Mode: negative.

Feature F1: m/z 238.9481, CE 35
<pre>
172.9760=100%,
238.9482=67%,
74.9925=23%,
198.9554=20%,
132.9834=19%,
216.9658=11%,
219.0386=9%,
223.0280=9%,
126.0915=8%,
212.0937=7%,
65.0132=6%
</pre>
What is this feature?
Reads as inorganic or metal-containing ion. Confidence 0.80. Retention 1238 s.

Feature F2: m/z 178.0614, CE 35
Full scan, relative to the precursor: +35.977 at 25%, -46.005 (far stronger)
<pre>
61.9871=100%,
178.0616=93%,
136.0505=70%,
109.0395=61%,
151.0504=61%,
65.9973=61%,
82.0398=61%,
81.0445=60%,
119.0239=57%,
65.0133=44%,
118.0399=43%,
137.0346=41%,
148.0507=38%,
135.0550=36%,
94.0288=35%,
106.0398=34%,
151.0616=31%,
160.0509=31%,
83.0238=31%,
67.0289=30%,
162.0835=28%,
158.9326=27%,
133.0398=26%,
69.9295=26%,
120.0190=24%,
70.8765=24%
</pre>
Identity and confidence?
Best ion formula, uncertain: C8H8N3O2-. This scan alone may not settle the call. Retention 1228 s.

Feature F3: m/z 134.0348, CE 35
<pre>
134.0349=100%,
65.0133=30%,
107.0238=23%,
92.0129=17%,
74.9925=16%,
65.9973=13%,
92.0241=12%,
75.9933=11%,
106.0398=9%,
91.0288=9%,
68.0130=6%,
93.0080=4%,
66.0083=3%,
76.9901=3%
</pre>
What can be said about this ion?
Precursor loses HCN to 107.0238, CO to 106.0398, C2H2O to 92.0241. The spectrum may be mixed. Retention 1230 s.

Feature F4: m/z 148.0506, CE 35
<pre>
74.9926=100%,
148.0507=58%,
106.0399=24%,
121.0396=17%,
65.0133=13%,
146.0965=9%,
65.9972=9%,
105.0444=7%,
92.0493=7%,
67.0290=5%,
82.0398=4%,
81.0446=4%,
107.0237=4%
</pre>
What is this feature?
Precursor loses HCN to 121.0396, C2H2O to 106.0399. Retention 1226 s.

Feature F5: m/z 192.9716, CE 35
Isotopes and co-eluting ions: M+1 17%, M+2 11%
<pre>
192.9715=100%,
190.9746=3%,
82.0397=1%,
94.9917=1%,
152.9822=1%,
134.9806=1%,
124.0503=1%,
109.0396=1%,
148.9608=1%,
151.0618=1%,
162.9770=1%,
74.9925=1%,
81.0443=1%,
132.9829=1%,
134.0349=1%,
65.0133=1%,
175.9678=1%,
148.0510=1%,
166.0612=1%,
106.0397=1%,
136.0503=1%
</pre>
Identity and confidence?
Reads as inorganic or metal-containing ion. This scan alone may not settle the call. Confidence 0.78. Retention 1237 s.

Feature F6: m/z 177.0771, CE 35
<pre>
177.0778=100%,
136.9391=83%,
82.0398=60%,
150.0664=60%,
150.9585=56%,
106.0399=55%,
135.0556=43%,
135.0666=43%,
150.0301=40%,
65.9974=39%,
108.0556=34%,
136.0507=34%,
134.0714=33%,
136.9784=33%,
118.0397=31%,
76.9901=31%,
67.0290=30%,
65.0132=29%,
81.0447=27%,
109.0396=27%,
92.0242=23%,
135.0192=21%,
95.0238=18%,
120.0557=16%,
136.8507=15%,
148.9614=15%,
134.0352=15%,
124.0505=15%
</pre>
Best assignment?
Precursor loses HCN to 150.0664, C2H2O to 135.0666, HNCO to 134.0714. Low-mass fragments fit 135.0666 C5H11O4-. Retention 1235 s.

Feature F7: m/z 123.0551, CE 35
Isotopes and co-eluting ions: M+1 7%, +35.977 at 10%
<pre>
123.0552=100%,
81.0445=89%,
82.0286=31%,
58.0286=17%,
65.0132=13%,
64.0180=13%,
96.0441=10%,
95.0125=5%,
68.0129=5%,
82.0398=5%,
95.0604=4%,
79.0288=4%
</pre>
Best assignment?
Precursor loses HCN to 96.0441, C2H2O to 81.0445. Retention 1222 s.

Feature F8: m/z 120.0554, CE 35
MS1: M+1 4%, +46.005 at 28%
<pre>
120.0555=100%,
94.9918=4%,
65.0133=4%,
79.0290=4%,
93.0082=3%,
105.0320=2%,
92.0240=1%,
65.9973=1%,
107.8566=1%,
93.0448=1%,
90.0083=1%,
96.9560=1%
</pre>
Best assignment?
Precursor loses HCN to 93.0448, C2H4 to 92.0240. Retention 1222 s.

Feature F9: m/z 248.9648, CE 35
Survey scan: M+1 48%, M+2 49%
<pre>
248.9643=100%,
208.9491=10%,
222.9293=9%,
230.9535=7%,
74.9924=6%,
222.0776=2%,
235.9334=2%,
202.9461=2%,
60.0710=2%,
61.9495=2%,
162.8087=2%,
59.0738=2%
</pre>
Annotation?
Reads as inorganic or metal-containing ion. Confidence 0.80. Retention 1223 s.

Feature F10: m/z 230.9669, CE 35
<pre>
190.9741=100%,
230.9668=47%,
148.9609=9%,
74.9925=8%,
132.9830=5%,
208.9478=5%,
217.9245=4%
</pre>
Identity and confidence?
Reads as inorganic or metal-containing ion. Confidence 0.80. The spectrum may be mixed. Retention 1225 s.

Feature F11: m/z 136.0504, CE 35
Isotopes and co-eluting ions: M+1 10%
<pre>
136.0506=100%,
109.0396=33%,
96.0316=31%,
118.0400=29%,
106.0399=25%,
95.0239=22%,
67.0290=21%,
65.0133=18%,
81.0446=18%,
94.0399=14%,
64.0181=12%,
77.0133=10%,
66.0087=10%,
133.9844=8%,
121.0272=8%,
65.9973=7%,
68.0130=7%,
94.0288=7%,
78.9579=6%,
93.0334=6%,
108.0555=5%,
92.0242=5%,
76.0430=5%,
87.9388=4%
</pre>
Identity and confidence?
Precursor loses H2O to 118.0400, HCN to 109.0396, CH2O to 106.0399, C2H2O to 94.0399. Retention 1221 s.

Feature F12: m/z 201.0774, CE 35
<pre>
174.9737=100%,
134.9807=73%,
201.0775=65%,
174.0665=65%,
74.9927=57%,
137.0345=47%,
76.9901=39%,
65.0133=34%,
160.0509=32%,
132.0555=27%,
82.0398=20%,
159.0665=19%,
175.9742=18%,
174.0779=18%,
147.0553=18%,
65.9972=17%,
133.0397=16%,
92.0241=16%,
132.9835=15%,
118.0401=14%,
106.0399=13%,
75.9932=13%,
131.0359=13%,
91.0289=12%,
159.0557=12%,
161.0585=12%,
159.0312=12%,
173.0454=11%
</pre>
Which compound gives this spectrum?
Precursor loses HCN to 174.0665, C2H2O to 159.0665, C3H6 to 159.0312. Low-mass fragments fit 159.0665 C7H11O4-. Retention 1236 s.

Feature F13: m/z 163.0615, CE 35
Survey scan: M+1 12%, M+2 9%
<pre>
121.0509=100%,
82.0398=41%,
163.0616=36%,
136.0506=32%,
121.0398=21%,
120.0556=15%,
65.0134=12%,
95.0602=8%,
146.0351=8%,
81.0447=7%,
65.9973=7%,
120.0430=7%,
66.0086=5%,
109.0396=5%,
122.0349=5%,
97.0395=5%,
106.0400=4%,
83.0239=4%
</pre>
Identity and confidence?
Precursor loses HCN to 136.0506, C2H2O to 121.0509, HNCO to 120.0556. Low-mass fragments fit 121.0509 C4H9O4-. Retention 1237 s.

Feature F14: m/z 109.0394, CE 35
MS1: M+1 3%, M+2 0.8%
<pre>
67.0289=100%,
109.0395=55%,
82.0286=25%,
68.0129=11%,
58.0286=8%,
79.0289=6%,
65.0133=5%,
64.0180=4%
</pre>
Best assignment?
Precursor loses HCN to 82.0286, C2H2O to 67.0289. Retention 1239 s.

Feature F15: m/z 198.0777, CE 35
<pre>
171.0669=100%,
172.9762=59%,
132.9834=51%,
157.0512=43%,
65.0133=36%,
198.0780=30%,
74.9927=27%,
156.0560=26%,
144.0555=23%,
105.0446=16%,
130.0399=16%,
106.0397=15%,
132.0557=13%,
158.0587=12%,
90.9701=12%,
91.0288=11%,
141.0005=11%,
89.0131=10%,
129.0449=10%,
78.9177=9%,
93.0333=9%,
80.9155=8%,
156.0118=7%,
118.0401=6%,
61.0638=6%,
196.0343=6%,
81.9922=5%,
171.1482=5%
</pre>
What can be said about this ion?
Precursor loses HCN to 171.0669. Low-mass fragments fit 171.0669 C8H11O4-, 157.0512 C7H9O4-. Retention 1225 s.

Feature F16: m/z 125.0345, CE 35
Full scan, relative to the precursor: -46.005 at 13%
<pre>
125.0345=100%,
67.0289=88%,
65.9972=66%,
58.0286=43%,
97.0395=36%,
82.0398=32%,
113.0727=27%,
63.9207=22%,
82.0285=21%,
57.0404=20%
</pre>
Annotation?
Precursor loses CO to 97.0395, HNCO to 82.0285. Retention 1222 s.

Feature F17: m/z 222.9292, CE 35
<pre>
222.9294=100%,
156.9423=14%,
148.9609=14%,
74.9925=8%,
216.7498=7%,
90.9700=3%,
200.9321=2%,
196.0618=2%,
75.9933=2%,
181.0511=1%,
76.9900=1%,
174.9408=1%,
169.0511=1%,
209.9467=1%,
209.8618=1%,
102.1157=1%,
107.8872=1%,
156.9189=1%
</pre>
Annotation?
Reads as inorganic or metal-containing ion. Confidence 0.80. Retention 1235 s.

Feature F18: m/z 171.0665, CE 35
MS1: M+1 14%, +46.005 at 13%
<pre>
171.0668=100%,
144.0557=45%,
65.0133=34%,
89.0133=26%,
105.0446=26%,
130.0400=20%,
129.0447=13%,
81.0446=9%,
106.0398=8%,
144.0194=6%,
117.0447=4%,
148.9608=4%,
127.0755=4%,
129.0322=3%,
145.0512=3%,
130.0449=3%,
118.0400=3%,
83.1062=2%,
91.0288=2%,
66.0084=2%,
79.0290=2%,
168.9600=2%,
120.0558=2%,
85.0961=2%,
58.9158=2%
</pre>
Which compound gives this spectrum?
Precursor loses HCN to 144.0557. Low-mass fragments fit 145.0512 C6H9O4-. Retention 1220 s.

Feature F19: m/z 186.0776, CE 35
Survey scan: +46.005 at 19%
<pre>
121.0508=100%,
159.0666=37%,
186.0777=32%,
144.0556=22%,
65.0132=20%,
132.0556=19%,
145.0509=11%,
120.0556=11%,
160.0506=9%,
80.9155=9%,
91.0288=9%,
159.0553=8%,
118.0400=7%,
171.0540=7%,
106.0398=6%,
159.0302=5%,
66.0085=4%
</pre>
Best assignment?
Precursor loses HCN to 159.0666. Low-mass fragments fit 159.0666 C7H11O4-, 145.0509 C6H9O4-. Retention 1229 s.

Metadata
Instrument: Q Exactive
Sample: latitude and longitude as deposited: 48.15 N, 123.01 W; treatment: 13C7,15N-labelled homarine; setting: Puget Sound seawater, 8 m depth, summer; material: marine particulate matter on filter; time: 0 hours; method: HILIC negative mode DDA; dose: 90 nM
Data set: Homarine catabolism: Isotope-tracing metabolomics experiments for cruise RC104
